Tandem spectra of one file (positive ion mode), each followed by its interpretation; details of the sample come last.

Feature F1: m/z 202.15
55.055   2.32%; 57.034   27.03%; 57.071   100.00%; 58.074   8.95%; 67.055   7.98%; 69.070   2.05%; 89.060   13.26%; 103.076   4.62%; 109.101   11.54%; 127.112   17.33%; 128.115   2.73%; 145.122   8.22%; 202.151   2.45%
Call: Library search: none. Formula: undetermined. Elutes at 3.8 min.

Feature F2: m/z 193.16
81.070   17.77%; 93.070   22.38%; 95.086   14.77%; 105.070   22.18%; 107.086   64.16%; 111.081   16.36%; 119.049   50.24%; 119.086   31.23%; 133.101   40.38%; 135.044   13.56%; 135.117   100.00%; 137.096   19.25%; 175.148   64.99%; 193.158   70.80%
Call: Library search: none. Formula: undetermined. Low-mass fragments fit 137.096 C9H13O+, 119.086 C9H11+, 111.081 C7H11O+, 107.086 C8H11+, 105.070 C8H9+, 95.086 C7H11+, 93.070 C7H9+, 81.070 C6H9+. Elutes at 3.8 min.

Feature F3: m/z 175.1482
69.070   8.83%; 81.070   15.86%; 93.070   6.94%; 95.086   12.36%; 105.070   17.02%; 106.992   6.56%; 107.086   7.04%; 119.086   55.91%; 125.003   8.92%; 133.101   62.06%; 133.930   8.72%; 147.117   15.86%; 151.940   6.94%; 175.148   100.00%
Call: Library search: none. Formula: undetermined. Low-mass fragments fit 147.117 C11H15+, 119.086 C9H11+, 107.086 C8H11+, 105.070 C8H9+, 95.086 C7H11+, 93.070 C7H9+, 81.070 C6H9+, 69.070 C5H9+. Elutes at 3.8 min.

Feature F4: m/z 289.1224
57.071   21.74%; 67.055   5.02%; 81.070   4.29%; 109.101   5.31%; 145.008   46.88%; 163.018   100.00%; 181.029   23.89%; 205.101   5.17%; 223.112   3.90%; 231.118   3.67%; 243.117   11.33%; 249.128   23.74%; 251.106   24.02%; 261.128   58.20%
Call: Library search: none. Formula: undetermined. Low-mass fragments fit 109.101 C8H13+, 67.055 C5H7+, 57.071 C4H9+. Elutes at 3.8 min.

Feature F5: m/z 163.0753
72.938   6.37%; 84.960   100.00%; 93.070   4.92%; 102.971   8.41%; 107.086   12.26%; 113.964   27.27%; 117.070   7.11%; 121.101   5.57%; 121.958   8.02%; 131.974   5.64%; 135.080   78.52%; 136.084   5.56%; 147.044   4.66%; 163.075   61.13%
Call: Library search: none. Formula: undetermined. Low-mass fragments fit 117.070 C9H9+, 107.086 C8H11+. Elutes at 3.8 min.

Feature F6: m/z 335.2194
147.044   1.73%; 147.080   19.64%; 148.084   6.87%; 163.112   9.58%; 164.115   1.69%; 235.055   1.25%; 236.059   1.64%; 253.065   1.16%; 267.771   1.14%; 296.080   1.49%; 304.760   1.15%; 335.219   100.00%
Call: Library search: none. Formula: undetermined. Elutes at 3.8 min.

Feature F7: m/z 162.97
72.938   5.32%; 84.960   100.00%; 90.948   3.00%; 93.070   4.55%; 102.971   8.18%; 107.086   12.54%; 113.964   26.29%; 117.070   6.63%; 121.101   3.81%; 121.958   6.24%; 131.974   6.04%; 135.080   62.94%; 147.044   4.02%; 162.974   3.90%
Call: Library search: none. Formula: undetermined. Elutes at 3.8 min.

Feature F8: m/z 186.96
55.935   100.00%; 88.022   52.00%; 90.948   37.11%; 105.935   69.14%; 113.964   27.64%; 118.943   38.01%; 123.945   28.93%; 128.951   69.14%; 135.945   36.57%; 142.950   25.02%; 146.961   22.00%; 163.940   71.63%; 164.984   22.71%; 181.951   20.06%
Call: Likely inorganic or metal-containing ion. (p = 0.80). Elutes at 3.8 min.

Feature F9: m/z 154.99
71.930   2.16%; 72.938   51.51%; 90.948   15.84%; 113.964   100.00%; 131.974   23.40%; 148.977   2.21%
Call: Likely inorganic or metal-containing ion. (p = 0.80). Elutes at 3.8 min.

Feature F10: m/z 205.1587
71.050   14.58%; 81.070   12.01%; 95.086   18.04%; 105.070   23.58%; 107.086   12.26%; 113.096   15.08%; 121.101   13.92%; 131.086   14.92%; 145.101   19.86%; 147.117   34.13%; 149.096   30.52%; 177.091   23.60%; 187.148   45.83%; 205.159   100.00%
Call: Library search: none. Formula: undetermined. Low-mass fragments fit 147.117 C11H15+, 145.101 C11H13+, 131.086 C10H11+, 113.096 C7H13O+, 107.086 C8H11+, 105.070 C8H9+, 95.086 C7H11+, 81.070 C6H9+, 71.050 C4H7O+. Elutes at 3.9 min.

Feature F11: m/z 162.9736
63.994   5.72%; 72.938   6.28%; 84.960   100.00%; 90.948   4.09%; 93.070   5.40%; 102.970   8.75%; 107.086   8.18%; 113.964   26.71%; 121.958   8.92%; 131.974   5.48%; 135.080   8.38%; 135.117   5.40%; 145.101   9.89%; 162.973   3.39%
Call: Likely inorganic or metal-containing ion. (p = 0.80). Elutes at 3.9 min.

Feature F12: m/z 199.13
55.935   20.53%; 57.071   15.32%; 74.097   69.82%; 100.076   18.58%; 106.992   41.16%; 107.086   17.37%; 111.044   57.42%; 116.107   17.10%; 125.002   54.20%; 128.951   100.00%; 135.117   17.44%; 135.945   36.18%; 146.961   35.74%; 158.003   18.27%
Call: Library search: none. Formula: undetermined. Low-mass fragments fit 57.071 C4H9+. Elutes at 3.9 min.

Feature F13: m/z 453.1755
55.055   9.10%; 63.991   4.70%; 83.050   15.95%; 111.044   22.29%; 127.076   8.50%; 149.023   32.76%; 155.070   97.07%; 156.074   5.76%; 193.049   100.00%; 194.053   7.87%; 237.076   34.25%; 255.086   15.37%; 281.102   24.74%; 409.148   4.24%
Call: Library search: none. Formula: undetermined. Low-mass fragments fit 127.076 C7H11O2+, 111.044 C6H7O2+, 83.050 C5H7O+, 55.055 C4H7+. Elutes at 3.9 min.

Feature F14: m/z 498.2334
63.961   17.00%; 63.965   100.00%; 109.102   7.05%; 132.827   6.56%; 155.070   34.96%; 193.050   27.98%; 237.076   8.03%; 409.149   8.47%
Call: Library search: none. Formula: undetermined. Low-mass fragments fit 155.070 C8H11O3+, 109.102 C8H13+. Elutes at 3.9 min.

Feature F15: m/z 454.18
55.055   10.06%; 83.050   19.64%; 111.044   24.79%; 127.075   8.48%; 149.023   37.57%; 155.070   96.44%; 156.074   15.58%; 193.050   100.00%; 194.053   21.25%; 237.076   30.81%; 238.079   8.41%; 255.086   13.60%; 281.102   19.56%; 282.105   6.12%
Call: Best ion formula, uncertain: C22H29O10+. What was isolated is the M+1 isotope of that ion. (p = 0.67). Elutes at 3.9 min.

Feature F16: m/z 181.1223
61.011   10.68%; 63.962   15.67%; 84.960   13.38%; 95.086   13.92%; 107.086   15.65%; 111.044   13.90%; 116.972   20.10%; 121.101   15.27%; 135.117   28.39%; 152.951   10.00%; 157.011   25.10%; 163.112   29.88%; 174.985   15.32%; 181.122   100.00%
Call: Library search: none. Formula: undetermined. Low-mass fragments fit 111.044 C6H7O2+, 107.086 C8H11+, 95.086 C7H11+. Elutes at 3.9 min.

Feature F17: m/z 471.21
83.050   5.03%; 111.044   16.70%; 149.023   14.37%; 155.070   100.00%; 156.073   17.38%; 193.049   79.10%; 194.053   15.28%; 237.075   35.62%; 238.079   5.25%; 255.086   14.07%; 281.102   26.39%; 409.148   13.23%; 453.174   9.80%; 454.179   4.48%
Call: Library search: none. Formula: undetermined. Low-mass fragments fit 111.044 C6H7O2+, 83.050 C5H7O+. Elutes at 3.9 min.

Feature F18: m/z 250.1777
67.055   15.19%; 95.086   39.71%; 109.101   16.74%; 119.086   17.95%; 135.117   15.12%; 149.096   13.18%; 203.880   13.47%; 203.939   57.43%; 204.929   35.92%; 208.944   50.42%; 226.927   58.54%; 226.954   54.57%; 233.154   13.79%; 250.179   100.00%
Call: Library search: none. Formula: undetermined. Low-mass fragments fit 109.101 C8H13+, 95.086 C7H11+, 67.055 C5H7+. Elutes at 3.9 min.

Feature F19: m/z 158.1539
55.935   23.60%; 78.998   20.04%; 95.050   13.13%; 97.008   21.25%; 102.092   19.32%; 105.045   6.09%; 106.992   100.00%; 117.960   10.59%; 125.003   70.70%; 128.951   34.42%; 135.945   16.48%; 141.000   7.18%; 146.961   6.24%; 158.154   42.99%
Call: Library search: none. Formula: undetermined. Low-mass fragments fit 102.092 C5H12NO+. Elutes at 3.9 min.

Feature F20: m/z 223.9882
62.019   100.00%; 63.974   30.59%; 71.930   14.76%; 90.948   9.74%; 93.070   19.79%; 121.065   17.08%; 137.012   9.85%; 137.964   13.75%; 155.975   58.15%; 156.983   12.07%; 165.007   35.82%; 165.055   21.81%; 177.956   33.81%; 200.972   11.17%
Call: Likely iron adduct ion: FeC7H8N2O3+. (p = 0.94). Elutes at 4.0 min.

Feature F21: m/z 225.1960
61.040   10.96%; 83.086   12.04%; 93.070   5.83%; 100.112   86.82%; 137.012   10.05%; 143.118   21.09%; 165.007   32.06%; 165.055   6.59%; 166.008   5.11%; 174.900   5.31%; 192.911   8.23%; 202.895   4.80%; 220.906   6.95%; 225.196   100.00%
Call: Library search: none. Formula: undetermined. Low-mass fragments fit 100.112 C6H14N+, 93.070 C7H9+, 83.086 C6H11+. Elutes at 4.0 min.

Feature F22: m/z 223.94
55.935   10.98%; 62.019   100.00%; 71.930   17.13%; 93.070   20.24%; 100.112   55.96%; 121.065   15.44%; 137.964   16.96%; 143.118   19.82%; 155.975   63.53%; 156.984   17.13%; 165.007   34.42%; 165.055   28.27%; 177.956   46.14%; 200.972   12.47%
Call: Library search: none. Formula: undetermined. Elutes at 4.0 min.

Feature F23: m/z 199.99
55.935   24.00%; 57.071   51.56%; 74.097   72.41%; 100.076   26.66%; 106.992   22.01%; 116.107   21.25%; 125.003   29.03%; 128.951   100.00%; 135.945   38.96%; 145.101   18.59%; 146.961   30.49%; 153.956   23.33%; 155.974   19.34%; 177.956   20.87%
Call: Likely iron adduct ion: FeC4H13O3Cl+. (p = 0.94). Elutes at 4.0 min.

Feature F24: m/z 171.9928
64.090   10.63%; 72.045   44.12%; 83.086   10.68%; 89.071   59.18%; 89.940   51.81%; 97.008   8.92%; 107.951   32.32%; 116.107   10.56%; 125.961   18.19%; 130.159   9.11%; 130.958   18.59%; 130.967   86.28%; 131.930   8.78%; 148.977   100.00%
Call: Likely inorganic or metal-containing ion. (p = 0.80). Elutes at 4.0 min.

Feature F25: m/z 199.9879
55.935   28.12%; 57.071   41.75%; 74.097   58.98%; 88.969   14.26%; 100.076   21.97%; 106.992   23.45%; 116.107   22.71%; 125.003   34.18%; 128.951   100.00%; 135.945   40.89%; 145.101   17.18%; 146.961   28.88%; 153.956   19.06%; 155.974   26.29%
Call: Likely iron adduct ion: FeC5H8N2O3+. (p = 0.96). Elutes at 4.1 min.

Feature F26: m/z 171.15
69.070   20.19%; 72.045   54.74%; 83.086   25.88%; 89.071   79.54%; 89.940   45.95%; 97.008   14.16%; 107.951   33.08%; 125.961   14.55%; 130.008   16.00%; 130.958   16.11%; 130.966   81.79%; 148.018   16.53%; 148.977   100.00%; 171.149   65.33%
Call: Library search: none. Formula: undetermined. Low-mass fragments fit 89.071 C3H9N2O+, 83.086 C6H11+, 72.045 C3H6NO+, 69.070 C5H9+. Elutes at 4.1 min.

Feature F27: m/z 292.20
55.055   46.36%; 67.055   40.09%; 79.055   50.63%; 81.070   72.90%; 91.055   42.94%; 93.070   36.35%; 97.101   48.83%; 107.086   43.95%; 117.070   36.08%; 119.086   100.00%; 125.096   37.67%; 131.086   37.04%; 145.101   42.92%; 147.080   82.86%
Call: Best ion formula, uncertain: C18H27O3+. What was isolated is the M+1 isotope of that ion. (p = 0.77). Elutes at 4.1 min.

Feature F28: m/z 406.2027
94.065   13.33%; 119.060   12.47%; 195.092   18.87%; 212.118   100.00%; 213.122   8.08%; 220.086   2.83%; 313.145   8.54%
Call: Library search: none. Formula: undetermined. Low-mass fragments fit 119.060 C7H7N2+, 94.065 C6H8N+. Elutes at 4.1 min.

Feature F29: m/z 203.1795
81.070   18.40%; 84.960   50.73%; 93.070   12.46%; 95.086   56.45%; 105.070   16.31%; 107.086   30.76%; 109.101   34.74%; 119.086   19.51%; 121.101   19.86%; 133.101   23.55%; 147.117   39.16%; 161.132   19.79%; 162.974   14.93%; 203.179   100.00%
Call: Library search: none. Formula: undetermined. Low-mass fragments fit 161.132 C12H17+, 147.117 C11H15+, 119.086 C9H11+, 109.101 C8H13+, 107.086 C8H11+, 105.070 C8H9+, 95.086 C7H11+, 93.070 C7H9+, 81.070 C6H9+. Elutes at 4.1 min.

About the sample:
Species: Euphorbiaceae
MS platform: Q-Exactive Plus
Preparation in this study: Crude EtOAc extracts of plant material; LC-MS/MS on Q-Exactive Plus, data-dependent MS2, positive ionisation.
Material: plant crude extract
Setting: New Caledonia
Extract: ethyl acetate
Method: Q-Exactive Plus, ddMS2, positive mode
Data set: New Caledonian Euphorbiaceae part2
